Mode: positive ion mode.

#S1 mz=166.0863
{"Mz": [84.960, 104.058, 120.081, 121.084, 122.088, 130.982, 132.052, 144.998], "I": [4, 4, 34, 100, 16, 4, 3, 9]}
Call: Composition C9H12NO2+; not identified further. Some main peaks are unassigned, so the spectrum may be mixed. Eluted at 0.6 min.

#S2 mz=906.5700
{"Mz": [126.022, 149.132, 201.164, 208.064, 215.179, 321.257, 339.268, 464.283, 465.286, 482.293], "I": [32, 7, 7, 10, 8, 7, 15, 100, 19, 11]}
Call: By mass alone: 149.132 C11H17+. No confident formula. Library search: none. Eluted at 4.1 min.

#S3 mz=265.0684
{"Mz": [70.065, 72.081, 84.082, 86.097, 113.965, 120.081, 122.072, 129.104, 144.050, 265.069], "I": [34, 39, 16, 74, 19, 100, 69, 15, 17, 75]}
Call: By mass alone: 86.097 C5H12N+, 72.081 C4H10N+, 70.065 C4H8N+. No confident formula. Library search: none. Eluted at 1.4 min.

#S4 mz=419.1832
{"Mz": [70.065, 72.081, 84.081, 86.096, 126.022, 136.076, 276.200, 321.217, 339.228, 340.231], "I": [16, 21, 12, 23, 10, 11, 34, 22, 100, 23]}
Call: Mass differences fit SO3 to 339.228. By mass alone: 86.096 C5H12N+, 84.081 C5H10N+, 72.081 C4H10N+, 70.065 C4H8N+. No confident formula. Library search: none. Eluted at 2.1 min.

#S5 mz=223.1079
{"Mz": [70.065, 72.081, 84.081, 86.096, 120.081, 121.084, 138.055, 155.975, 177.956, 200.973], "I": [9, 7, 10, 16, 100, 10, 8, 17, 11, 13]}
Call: Likely formula C11H14N2O3 ([M+H]+, ion C11H15N2O3+). Likely class: Carboxylic acids and derivatives. (p = 0.88). Eluted at 0.7 min.
Peak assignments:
70.065: C4H8N+
72.081: C4H10N+
84.081: C5H10N+
86.096: C5H12N+
120.081: C8H10N+
138.055: C7H8NO2+

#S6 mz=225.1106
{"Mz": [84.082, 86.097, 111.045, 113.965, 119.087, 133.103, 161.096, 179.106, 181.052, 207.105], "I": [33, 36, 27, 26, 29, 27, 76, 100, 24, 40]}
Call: Mass differences fit CH2O2 to 179.106, CH2O2 + H2O to 161.096. By mass alone: 86.097 C5H12N+, 84.082 C5H10N+. No confident formula. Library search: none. Eluted at 2.1 min.

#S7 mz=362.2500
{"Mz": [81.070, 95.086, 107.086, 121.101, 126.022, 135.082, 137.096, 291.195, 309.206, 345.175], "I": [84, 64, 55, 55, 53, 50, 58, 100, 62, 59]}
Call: By mass alone: 121.101 C9H13+, 107.086 C8H11+, 95.086 C7H11+, 81.070 C6H9+. No confident formula. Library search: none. Eluted at 3.0 min.

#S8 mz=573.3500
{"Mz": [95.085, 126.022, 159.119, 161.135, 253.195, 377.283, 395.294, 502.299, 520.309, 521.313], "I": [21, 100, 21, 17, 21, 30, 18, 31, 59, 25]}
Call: By mass alone: 95.085 C7H11+. No confident formula. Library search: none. Eluted at 3.9 min.

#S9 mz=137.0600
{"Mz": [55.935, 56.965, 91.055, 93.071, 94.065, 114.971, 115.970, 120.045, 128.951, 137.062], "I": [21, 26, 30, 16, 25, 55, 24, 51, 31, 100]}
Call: Mass differences fit CO2 to 93.071, CH2O2 to 91.055. By mass alone: 91.055 C7H7+. No confident formula. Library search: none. Eluted at 1.8 min.

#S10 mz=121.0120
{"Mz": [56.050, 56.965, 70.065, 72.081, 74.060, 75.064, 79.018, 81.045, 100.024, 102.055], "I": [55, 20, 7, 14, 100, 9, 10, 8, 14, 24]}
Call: No confident formula. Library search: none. Eluted at 0.4 min.

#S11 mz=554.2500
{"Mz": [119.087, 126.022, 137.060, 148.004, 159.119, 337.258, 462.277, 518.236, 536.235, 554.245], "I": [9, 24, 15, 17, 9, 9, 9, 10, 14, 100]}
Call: No confident formula. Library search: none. Eluted at 3.6 min.

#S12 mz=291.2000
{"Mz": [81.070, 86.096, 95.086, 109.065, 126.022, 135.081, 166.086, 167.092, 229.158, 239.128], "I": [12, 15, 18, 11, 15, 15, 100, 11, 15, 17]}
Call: By mass alone: 86.096 C5H12N+, 81.070 C6H9+. No confident formula. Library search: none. Eluted at 2.6 min.

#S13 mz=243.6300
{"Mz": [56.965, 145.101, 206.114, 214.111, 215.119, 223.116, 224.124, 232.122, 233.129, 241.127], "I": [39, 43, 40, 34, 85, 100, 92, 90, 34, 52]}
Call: No confident formula. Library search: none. Eluted at 4.0 min.

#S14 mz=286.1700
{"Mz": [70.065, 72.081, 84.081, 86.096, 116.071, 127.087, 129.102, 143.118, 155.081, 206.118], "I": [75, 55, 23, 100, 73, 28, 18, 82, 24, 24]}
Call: By mass alone: 86.096 C5H12N+, 84.081 C5H10N+, 72.081 C4H10N+, 70.065 C4H8N+. No confident formula. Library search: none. Eluted at 1.6 min.

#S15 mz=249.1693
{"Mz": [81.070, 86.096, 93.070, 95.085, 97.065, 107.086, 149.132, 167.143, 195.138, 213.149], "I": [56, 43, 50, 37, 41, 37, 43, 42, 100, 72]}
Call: Mass differences fit 2 H2O to 213.149, 3 H2O to 195.138. By mass alone: 86.096 C5H12N+. No confident formula. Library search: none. Eluted at 2.4 min.

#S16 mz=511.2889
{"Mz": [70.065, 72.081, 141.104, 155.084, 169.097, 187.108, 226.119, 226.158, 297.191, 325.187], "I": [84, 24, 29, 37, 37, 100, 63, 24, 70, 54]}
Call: By mass alone: 72.081 C4H10N+, 70.065 C4H8N+. No confident formula. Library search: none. Eluted at 1.7 min.

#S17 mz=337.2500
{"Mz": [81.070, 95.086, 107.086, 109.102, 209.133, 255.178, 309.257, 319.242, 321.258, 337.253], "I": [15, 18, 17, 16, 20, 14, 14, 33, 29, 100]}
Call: Best ion formula, uncertain: C24H33O+. May be an in-source fragment. (p = 0.81). Eluted at 4.8 min.
Peak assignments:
81.070: C6H9+
95.086: C7H11+
107.086: C8H11+
209.133: C16H17+
309.257: C23H33+
319.242: C24H31+
337.253: C24H33O+ precursor

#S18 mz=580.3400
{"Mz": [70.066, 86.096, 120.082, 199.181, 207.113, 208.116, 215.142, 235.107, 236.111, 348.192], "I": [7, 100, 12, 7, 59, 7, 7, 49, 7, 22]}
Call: By mass alone: 86.096 C5H12N+, 70.066 C4H8N+. No confident formula. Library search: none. Eluted at 2.8 min.

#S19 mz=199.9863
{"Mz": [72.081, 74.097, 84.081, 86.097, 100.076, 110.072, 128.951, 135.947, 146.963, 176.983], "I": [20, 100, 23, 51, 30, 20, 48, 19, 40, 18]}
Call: Likely inorganic or metal-containing ion. This scan alone may not settle the call. (p = 0.71). Eluted at 1.7 min.

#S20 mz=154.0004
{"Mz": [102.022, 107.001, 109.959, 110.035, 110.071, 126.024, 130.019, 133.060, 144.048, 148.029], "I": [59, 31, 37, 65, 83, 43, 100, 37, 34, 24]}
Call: No confident formula. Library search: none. Eluted at 0.4 min.

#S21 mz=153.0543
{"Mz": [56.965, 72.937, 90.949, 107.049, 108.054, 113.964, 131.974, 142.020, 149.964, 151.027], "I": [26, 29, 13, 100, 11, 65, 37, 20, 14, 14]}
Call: Likely formula C8H8O3 ([M+H]+, ion C8H9O3+). Some main peaks are unassigned, so the spectrum may be mixed. Eluted at 1.7 min.

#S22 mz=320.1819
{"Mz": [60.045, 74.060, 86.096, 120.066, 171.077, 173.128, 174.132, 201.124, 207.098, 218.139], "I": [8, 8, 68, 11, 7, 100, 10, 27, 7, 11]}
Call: Likely formula C13H25N3O6 ([M+H]+, ion C13H26N3O6+). Likely class: Polypeptides. (p = 0.95). Eluted at 0.6 min.
Peak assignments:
60.045: C2H6NO+
74.060: C3H8NO+
86.096: C5H12N+
120.066: C4H10NO3+
171.077: C7H11N2O3+
173.128: C8H17N2O2+
201.124: C9H17N2O3+
207.098: C7H15N2O5+
218.139: C10H20NO4+
Candidates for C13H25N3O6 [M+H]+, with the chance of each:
0.30 Ser-Ile-Thr, CCC(C)C(NC(=O)C(N)CO)C(=O)NC(C(=O)O)C(C)O
0.07 Ser-Leu-Thr, CC(C)CC(NC(=O)C(N)CO)C(=O)NC(C(=O)O)C(C)O
0.63 something else

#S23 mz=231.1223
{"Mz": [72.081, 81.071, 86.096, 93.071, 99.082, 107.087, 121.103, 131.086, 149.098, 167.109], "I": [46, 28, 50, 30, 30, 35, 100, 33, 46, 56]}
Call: By mass alone: 99.082 C6H11O+, 93.071 C7H9+, 86.096 C5H12N+, 81.071 C6H9+, 72.081 C4H10N+. No confident formula. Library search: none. Eluted at 2.3 min.

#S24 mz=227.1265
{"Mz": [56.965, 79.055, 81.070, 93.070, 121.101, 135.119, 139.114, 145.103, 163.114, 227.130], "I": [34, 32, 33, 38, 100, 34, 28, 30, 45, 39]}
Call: Mass differences fit C6H10O4 to 81.070. By mass alone: 121.101 C9H13+, 93.070 C7H9+, 81.070 C6H9+. No confident formula. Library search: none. Eluted at 2.5 min.

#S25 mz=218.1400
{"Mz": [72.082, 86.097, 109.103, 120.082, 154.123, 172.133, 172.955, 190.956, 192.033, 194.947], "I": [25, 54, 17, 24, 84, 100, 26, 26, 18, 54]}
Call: Composition C10H20NO4+; not identified further. Likely class: Carboxylic acids and derivatives. This scan alone may not settle the call. (p = 0.91). Eluted at 1.3 min.
Peak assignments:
72.082: C4H10N+
86.097: C5H12N+
154.123: C9H16NO+
172.133: C9H18NO2+

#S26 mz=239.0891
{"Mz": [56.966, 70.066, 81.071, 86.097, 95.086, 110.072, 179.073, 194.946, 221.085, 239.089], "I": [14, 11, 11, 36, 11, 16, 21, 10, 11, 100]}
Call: By mass alone: 95.086 C7H11+, 86.097 C5H12N+, 81.071 C6H9+, 70.066 C4H8N+. No confident formula. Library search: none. Eluted at 2.2 min.

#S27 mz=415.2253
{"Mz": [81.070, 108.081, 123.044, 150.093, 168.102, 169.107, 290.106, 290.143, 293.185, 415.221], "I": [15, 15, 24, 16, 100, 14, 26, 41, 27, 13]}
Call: Best ion formula, uncertain: C23H31N2O5+. (p = 0.50). Eluted at 3.6 min.
Peak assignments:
81.070: C6H9+
108.081: C7H10N+
123.044: C7H7O2+
168.102: C9H14NO2+
293.185: C16H25N2O3+
415.221: C23H31N2O5+ precursor

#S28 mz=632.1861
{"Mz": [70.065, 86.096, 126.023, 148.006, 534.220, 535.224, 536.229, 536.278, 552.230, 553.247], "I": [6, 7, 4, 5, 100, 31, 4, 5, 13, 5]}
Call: Mass differences fit SO3 to 552.230. By mass alone: 86.096 C5H12N+, 70.065 C4H8N+. No confident formula. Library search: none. Eluted at 3.0 min.

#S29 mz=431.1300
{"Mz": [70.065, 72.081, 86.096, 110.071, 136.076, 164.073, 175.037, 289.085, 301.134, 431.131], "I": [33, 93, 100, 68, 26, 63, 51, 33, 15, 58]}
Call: By mass alone: 86.096 C5H12N+, 72.081 C4H10N+, 70.065 C4H8N+. No confident formula. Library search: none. Eluted at 1.9 min.

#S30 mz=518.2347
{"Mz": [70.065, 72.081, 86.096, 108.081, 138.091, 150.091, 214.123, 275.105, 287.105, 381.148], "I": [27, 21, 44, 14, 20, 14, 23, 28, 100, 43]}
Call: By mass alone: 108.081 C7H10N+, 86.096 C5H12N+, 72.081 C4H10N+, 70.065 C4H8N+. No confident formula. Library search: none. Eluted at 2.5 min.

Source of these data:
Organism: Mus musculus
Mass spectrometer: Q Exactive
Material: feces
Method: RPLC positive mode Q Exactive
Medium: high-fat diet
Time: age 12.5 weeks
Health: obstructive sleep apnea model
Genotype: Ldlr knockout
Treatment: intermittent hypoxia and hypercapnia
Study: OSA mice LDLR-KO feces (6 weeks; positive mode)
